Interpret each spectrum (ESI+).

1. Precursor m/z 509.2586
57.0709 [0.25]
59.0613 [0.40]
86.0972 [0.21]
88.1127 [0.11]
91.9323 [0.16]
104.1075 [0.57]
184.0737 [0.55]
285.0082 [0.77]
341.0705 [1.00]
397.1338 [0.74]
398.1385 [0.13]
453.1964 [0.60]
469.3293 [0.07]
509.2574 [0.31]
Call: Losses from the precursor: C4H8 to 453.1964. Low-mass fragments fit 104.1075 C5H14NO+, 88.1127 C5H14N+, 86.0972 C5H12N+, 59.0613 C2H7N2+, 57.0709 C4H9+. Commonly read as 104.1075 (choline), though other structures fit. Retention 216 s.

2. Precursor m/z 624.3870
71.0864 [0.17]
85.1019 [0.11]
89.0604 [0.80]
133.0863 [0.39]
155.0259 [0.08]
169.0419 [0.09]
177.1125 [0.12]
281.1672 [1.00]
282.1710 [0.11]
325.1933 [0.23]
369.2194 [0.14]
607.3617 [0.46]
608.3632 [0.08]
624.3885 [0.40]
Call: Losses from the precursor: NH3 to 607.3617. Low-mass fragments fit 89.0604 C4H9O2+, 85.1019 C6H13+, 71.0864 C5H11+. Commonly read as 89.0604 (polyethylene glycol unit), though other structures fit. Candidate ion formulas, none certain: C30H59NO10P+, score 0.46. Retention 210 s.

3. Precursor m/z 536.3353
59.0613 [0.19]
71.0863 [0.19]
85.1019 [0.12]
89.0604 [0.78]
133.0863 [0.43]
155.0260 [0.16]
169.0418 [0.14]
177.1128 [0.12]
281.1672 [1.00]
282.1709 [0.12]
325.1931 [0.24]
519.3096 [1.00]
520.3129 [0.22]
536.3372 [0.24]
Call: Losses from the precursor: NH3 to 519.3096. Low-mass fragments fit 89.0604 C4H9O2+, 85.1019 C6H13+, 71.0863 C5H11+, 59.0613 C2H7N2+. Commonly read as 89.0604 (polyethylene glycol unit), though other structures fit. Retention 222 s.

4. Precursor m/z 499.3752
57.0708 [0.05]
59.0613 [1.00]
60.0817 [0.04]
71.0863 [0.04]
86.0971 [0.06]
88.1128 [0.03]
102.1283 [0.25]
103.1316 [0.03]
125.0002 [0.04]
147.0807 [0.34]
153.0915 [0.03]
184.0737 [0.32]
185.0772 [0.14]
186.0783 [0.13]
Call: Low-mass fragments fit 102.1283 C6H16N+, 86.0971 C5H12N+, 59.0613 C2H7N2+. Retention 216 s.

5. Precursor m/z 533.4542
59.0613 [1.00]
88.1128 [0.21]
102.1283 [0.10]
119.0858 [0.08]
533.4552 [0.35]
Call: Ion formula C32H62NaO4+; adduct and structure open. This ion alone may not settle the call. Much of the strong signal is not assigned to this ion. Retention 220 s.

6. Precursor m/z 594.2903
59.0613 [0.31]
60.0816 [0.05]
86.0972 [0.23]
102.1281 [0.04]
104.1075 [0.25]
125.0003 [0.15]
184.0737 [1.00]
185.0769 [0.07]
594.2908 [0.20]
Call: Low-mass fragments fit 104.1075 C5H14NO+, 86.0972 C5H12N+, 59.0613 C2H7N2+. Commonly read as 104.1075 (choline), though other structures fit. Retention 213 s.

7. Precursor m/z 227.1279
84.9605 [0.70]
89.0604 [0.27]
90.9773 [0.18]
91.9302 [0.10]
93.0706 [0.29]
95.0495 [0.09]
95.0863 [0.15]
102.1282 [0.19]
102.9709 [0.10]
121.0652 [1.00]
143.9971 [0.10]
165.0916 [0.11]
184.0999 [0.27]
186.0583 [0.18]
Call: [M+H]+ of C12H18O4; best candidate, uncertain: 2-[2-(2-phenoxyethoxy)ethoxy]ethanol, OCCOCCOCCOc1ccccc1. Retention 221 s.
Peaks:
  165.0916 C10H13O2+ (loss of C2H6O2)
  121.0652 C8H9O+ (loss of C4H10O3)
  95.0863 C7H11+ (loss of C5H8O4)
  95.0495 C6H7O+ (loss of C6H12O3)
  93.0706 C7H9+ (loss of C5H10O4)
  89.0604 C4H9O2+ (loss of C8H10O2)
Possible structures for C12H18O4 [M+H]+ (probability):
  2-[2-(2-phenoxyethoxy)ethoxy]ethanol, OCCOCCOCCOc1ccccc1: 0.55
  something else: 0.45

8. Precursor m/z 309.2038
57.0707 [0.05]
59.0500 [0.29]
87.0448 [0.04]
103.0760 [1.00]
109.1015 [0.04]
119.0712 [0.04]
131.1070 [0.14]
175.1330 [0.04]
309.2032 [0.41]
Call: [M+Na]+ of C16H30O4; best candidate, uncertain: 2,2,4-Trimethyl-1,3-pentadienol diisobutyrate, CC(C)C(=O)OCC(C)(C)C(OC(=O)C(C)C)C(C)C. This ion alone may not settle the call. Retention 219 s.
Peaks:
  309.2032 C16H30NaO4+ precursor
  175.1330 C9H19O3+ (loss of C7H11NaO)
  131.1070 C7H15O2+ (loss of C9H15NaO2)
  119.0712 C5H11O3+ (loss of C11H19NaO)
  109.1015 C8H13+
  103.0760 C5H11O2+
  59.0500 C3H7O+
  57.0707 C4H9+

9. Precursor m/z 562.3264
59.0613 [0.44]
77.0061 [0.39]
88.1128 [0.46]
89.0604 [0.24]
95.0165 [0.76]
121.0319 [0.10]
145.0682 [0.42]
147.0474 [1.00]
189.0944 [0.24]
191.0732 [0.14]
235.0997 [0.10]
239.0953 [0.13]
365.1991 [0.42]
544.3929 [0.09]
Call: Low-mass fragments fit 89.0604 C4H9O2+, 88.1128 C5H14N+, 59.0613 C2H7N2+. Commonly read as 89.0604 (polyethylene glycol unit), though other structures fit. Retention 223 s.

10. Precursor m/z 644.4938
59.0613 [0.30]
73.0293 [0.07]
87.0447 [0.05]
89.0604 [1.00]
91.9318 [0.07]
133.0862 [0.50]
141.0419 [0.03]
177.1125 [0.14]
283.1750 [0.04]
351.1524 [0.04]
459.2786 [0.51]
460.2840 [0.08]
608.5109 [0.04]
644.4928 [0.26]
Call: Ion C32H70NO11+, likely [M+NH4]+ of C32H66O11; structure open. Class: Organooxygen compounds. Retention 210 s.
Peaks:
  644.4928 C32H70NO11+ precursor
  177.1125 C8H17O4+
  133.0862 C6H13O3+
  89.0604 C4H9O2+
  87.0447 C4H7O2+
  73.0293 C3H5O2+
Possible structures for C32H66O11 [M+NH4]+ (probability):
  CCCCCCCCCCCCOCCOCCOCCOCCOCCOCCOCCOCCOCCOCCO: 0.37
  CC(C)CC(C)CC(CC(C)C)OCCOCCOCCOCCOCCOCCOCCOCCOCCOCCO: 0.06
  CCCCCCCCCCC(C)OCCOCCOCCOCCOCCOCCOCCOCCOCCOCCO (in silico): 0.04
  something else: 0.53

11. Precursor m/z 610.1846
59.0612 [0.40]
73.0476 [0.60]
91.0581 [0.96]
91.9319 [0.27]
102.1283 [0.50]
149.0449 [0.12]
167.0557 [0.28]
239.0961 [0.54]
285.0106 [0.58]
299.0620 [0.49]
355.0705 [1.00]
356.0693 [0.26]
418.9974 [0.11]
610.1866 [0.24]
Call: Reads as siloxane background ion. Retention 221 s.

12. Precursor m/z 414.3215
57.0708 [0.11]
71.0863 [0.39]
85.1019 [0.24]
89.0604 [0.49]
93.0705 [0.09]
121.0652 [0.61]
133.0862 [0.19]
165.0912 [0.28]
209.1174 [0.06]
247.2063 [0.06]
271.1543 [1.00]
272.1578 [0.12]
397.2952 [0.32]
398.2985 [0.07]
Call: Ion C23H44NO5+, likely [M+NH4]+ of C23H40O5; structure open. Retention 215 s.
Peaks:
  397.2952 C23H41O5+ (loss of NH3)
  271.1543 C14H23O5+ (loss of C9H21N)
  209.1174 C12H17O3+
  165.0912 C10H13O2+
  121.0652 C8H9O+
  93.0705 C7H9+
  85.1019 C6H13+
  71.0863 C5H11+
  57.0708 C4H9+
Possible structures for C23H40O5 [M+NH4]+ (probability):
  CCCCCCC(C)(C)c1ccc(OCCOCCOCCOCCO)cc1: 0.30
  something else: 0.70

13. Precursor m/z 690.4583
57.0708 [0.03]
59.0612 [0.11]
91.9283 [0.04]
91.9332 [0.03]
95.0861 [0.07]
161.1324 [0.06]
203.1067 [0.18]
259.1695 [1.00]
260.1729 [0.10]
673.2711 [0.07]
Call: Low-mass fragments fit 95.0861 C7H11+, 59.0612 C2H7N2+. Retention 221 s.

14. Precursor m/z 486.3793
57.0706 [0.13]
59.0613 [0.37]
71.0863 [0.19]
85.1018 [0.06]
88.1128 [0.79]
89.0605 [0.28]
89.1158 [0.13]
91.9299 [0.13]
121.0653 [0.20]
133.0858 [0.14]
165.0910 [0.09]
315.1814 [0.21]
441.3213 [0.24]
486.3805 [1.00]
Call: Ion formula probably C27H52NO6+. Retention 211 s.
Peaks:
  486.3805 C27H52NO6+ precursor
  441.3213 C25H45O6+ (loss of C2H7N)
  315.1814 C16H27O6+ (loss of C11H25N)
  165.0910 C10H13O2+
  121.0653 C8H9O+
  85.1018 C6H13+
  71.0863 C5H11+
  57.0706 C4H9+

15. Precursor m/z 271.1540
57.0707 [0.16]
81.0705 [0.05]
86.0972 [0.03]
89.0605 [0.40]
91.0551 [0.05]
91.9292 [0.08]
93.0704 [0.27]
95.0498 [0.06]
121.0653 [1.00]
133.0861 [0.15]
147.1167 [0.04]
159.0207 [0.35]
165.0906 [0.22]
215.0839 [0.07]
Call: [M+H]+ of C14H22O5; best candidate, uncertain: 2-[2-[2-(2-phenoxyethoxy)ethoxy]ethoxy]ethanol, OCCOCCOCCOCCOc1ccccc1. Retention 213 s.
Peaks:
  165.0906 C10H13O2+ (loss of C4H10O3)
  133.0861 C6H13O3+ (loss of C8H10O2)
  121.0653 C8H9O+ (loss of C6H14O4)
  95.0498 C6H7O+ (loss of C8H16O4)
  93.0704 C7H9+ (loss of C7H14O5)
  91.0551 C7H7+ (loss of C7H16O5)
  89.0605 C4H9O2+ (loss of C10H14O3)
  81.0705 C6H9+ (loss of C8H14O5)
  57.0707 C4H9+
Possible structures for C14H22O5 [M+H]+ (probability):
  2-[2-[2-(2-phenoxyethoxy)ethoxy]ethoxy]ethanol, OCCOCCOCCOCCOc1ccccc1: 0.69
  something else: 0.31

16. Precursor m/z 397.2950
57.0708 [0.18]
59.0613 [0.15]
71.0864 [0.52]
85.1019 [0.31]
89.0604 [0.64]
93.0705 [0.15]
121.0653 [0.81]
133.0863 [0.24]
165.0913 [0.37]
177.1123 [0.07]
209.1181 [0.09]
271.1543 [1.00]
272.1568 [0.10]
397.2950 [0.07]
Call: [M+H]+ of C23H40O5; a weak lead is nonoxynol 4, CCCCCCCCCc1ccc(OCCOCCOCCOCCO)cc1 or something close to it. Retention 215 s.
Peaks:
  397.2950 C23H41O5+ precursor
  271.1543 C14H23O5+ (loss of C9H18)
  209.1181 C12H17O3+ (loss of C11H24O2)
  165.0913 C10H13O2+
  121.0653 C8H9O+
  93.0705 C7H9+
  85.1019 C6H13+
  71.0864 C5H11+
  57.0708 C4H9+
Possible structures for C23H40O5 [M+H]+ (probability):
  CCCCCCC(C)(C)c1ccc(OCCOCCOCCOCCO)cc1: 0.08
  nonoxynol 4, CCCCCCCCCc1ccc(OCCOCCOCCOCCO)cc1: 0.07
  something else: 0.85

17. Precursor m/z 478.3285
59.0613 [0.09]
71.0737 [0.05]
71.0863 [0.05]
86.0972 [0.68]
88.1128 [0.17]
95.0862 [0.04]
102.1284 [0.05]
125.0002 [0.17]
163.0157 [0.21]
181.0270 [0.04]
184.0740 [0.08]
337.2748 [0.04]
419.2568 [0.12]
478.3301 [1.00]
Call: Likely the lipid LPC 16:0 (C24H50NO7P, [M+H-H2O]+). Retention 214 s.
Peaks:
  478.3301 C24H49NO6P+ precursor
  419.2568 C21H40O6P+ (loss of C3H9N)
  337.2748 C21H37O3+ (loss of C3H12NO3P)
  184.0740 C5H15NO4P+
  181.0270 C5H10O5P+
  163.0157 C5H8O4P+
  125.0002 C2H6O4P+
  102.1284 C6H16N+
  95.0862 C7H11+
  88.1128 C5H14N+
  86.0972 C5H12N+
  71.0863 C5H11+

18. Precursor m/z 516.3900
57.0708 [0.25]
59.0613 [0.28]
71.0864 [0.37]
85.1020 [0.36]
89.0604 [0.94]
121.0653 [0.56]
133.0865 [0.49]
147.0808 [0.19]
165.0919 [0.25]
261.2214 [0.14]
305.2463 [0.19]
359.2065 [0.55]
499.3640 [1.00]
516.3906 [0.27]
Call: [M+NH4]+ of C28H50O7; a weak lead is CCCCCCCCCCc1ccc(OCCOCCOCCOCCOCCOCCO)cc1 or something close to it. Retention 221 s.
Peaks:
  516.3906 C28H54NO7+ precursor
  499.3640 C28H51O7+ (loss of NH3)
  359.2065 C18H31O7+ (loss of C10H23N)
  261.2214 C18H29O+
  165.0919 C10H13O2+
  147.0808 C10H11O+
  121.0653 C8H9O+
  85.1020 C6H13+
  71.0864 C5H11+
  57.0708 C4H9+
Possible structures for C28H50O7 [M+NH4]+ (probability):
  CCCCCCCCCCc1ccc(OCCOCCOCCOCCOCCOCCO)cc1: 0.19
  CCCCCCCC(C)(C)c1ccc(OCCOCCOCCOCCOCCOCCO)cc1 (in silico): 0.03
  something else: 0.78

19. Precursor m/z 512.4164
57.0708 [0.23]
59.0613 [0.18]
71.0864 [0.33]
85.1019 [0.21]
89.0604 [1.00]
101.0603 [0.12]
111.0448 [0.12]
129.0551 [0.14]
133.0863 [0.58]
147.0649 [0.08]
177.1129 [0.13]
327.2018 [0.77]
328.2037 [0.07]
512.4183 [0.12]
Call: [M+NH4]+ of C26H54O8; a weak lead is Dodecylheptaglycol, CCCCCCCCCCCCOCCOCCOCCOCCOCCOCCOCCO or something close to it. Class: Organooxygen compounds. Retention 222 s.
Peaks:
  512.4183 C26H58NO8+ precursor
  327.2018 C14H31O8+ (loss of C12H27N)
  177.1129 C8H17O4+
  147.0649 C6H11O4+
  133.0863 C6H13O3+
  129.0551 C6H9O3+
  111.0448 C6H7O2+
  101.0603 C5H9O2+
  89.0604 C4H9O2+
  85.1019 C6H13+
  71.0864 C5H11+
  57.0708 C4H9+
Possible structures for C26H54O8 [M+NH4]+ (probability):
  Dodecylheptaglycol, CCCCCCCCCCCCOCCOCCOCCOCCOCCOCCOCCO: 0.66
  something else: 0.34

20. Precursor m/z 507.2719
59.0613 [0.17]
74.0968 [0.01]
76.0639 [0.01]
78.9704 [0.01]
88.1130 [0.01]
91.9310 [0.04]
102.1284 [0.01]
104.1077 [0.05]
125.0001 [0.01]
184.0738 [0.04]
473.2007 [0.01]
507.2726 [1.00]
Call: Ion formula probably C29H40NaO6+. This ion alone may not settle the call. Retention 224 s.

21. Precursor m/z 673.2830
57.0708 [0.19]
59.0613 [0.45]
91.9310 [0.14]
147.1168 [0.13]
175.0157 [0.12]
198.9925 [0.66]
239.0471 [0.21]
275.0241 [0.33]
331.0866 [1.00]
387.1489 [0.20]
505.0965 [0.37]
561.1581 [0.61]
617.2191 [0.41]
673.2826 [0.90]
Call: Low-mass fragments fit 59.0613 C2H7N2+, 57.0708 C4H9+. Retention 212 s.

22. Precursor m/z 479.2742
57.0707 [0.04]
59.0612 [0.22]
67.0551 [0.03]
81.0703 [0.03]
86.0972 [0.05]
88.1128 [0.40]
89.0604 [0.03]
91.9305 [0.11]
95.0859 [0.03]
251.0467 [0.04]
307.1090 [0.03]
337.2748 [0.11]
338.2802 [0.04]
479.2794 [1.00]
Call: Low-mass fragments fit 95.0859 C7H11+, 89.0604 C4H9O2+, 88.1128 C5H14N+, 86.0972 C5H12N+, 81.0703 C6H9+, 67.0551 C5H7+, 59.0612 C2H7N2+, 57.0707 C4H9+. Candidate ion formulas, none certain: C25H39N2O7+, score 0.14. Retention 211 s.

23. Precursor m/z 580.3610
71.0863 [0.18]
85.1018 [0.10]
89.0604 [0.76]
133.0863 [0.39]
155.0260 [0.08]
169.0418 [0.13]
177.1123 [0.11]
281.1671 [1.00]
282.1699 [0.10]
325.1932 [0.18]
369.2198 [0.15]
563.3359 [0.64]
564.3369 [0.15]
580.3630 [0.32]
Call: Ion formula probably C29H55ClNO8+. Retention 216 s.
Peaks:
  580.3630 C29H55ClNO8+ precursor
  563.3359 C29H52ClO8+ (loss of NH3)
  281.1671 C17H26ClO+
  169.0418 C9H10ClO+
  155.0260 C8H8ClO+
  85.1018 C6H13+
  71.0863 C5H11+
Possible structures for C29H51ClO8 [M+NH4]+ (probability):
  CCCCCCCCCc1ccc(OCCOCCOCCOCCOCCOCCOCCO)c(Cl)c1 (in silico): 0.18
  something else: 0.82

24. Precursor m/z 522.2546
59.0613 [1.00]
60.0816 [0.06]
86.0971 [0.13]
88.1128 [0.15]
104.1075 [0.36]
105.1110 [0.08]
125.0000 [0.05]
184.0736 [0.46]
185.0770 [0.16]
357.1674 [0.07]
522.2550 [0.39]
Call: Low-mass fragments fit 104.1075 C5H14NO+, 88.1128 C5H14N+, 86.0971 C5H12N+, 60.0816 C3H10N+, 59.0613 C2H7N2+. Commonly read as 104.1075 (choline), though other structures fit. Retention 214 s.

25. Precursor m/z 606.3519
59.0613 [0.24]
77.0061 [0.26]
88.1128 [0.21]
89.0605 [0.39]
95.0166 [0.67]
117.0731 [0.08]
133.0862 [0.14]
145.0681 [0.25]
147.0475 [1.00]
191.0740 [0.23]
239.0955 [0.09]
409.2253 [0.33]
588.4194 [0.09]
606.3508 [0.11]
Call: Low-mass fragments fit 89.0605 C4H9O2+, 88.1128 C5H14N+, 59.0613 C2H7N2+. Commonly read as 89.0605 (polyethylene glycol unit), though other structures fit. Retention 218 s.

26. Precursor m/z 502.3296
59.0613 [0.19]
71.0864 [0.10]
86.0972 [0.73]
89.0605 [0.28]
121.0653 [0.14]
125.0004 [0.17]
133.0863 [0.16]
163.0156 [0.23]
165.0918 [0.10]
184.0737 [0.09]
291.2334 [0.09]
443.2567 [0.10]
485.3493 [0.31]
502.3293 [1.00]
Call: Ion formula probably C26H49NO6P+. Retention 221 s.
Peaks:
  502.3293 C26H49NO6P+ precursor
  443.2567 C23H40O6P+ (loss of C3H9N)
  291.2334 C19H31O2+
  184.0737 C5H15NO4P+
  165.0918 C10H13O2+
  163.0156 C5H8O4P+
  125.0004 C2H6O4P+
  121.0653 C8H9O+
  86.0972 C5H12N+
  71.0864 C5H11+

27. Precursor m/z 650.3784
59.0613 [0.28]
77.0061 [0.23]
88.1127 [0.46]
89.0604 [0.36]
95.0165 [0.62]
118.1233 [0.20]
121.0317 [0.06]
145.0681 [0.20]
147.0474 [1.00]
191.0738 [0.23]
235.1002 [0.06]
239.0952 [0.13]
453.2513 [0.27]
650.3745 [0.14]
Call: Low-mass fragments fit 118.1233 C6H16NO+, 89.0604 C4H9O2+, 88.1127 C5H14N+, 59.0613 C2H7N2+. Commonly read as 89.0604 (polyethylene glycol unit), though other structures fit. Retention 216 s.

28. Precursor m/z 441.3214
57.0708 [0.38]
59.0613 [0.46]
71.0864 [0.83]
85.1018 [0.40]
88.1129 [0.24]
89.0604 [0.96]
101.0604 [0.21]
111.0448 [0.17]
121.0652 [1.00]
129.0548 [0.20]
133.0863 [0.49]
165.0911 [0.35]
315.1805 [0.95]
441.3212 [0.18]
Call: [M+H]+ of C25H44O6; a weak lead is CCCCCCC(C)(C)c1ccc(OCCOCCOCCOCCOCCO)cc1 or something close to it. Retention 213 s.
Peaks:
  441.3212 C25H45O6+ precursor
  315.1805 C16H27O6+ (loss of C9H18)
  165.0911 C10H13O2+
  129.0548 C6H9O3+
  121.0652 C8H9O+
  111.0448 C6H7O2+
  101.0604 C5H9O2+
  85.1018 C6H13+
  71.0864 C5H11+
  57.0708 C4H9+
Possible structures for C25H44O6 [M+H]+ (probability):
  CCCCCCC(C)(C)c1ccc(OCCOCCOCCOCCOCCO)cc1: 0.19
  CCCCCCCCCc1ccc(OCCOCCOCCOCCOCCO)cc1: 0.13
  something else: 0.68

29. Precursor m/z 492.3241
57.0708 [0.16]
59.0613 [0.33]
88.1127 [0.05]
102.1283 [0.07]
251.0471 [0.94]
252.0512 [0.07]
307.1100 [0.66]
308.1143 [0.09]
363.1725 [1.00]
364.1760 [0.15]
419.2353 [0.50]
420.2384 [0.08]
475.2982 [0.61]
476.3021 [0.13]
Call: [M+NH4]+ of C28H43O4P; best candidate, uncertain: bis(2,4-ditert-butylphenyl) hydrogen phosphate, CC(C)(C)c1ccc(OP(=O)(O)Oc2ccc(C(C)(C)C)cc2C(C)(C)C)c(C(C)(C)C)c1. Class: Organic phosphoric acids and derivatives. Retention 208 s.
Peaks:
  475.2982 C28H44O4P+ (loss of NH3)
  419.2353 C24H36O4P+ (loss of C4H11N)
  363.1725 C20H28O4P+ (loss of C8H19N)
  307.1100 C16H20O4P+ (loss of C12H27N)
  251.0471 C12H12O4P+
  57.0708 C4H9+
Possible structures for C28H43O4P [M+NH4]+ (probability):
  bis(2,4-ditert-butylphenyl) hydrogen phosphate, CC(C)(C)c1ccc(OP(=O)(O)Oc2ccc(C(C)(C)C)cc2C(C)(C)C)c(C(C)(C)C)c1: 0.63
  bis(2,6-ditert-butylphenyl) hydrogen phosphate, CC(C)(C)c1cccc(C(C)(C)C)c1OP(=O)(O)Oc1c(C(C)(C)C)cccc1C(C)(C)C: 0.04
  bis(3,5-ditert-butylphenyl) hydrogen phosphate, CC(C)(C)c1cc(OP(=O)(O)Oc2cc(C(C)(C)C)cc(C(C)(C)C)c2)cc(C(C)(C)C)c1: 0.03
  something else: 0.30

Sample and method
Source: Homo sapiens
Acquired on: Q-Exactive
Preparation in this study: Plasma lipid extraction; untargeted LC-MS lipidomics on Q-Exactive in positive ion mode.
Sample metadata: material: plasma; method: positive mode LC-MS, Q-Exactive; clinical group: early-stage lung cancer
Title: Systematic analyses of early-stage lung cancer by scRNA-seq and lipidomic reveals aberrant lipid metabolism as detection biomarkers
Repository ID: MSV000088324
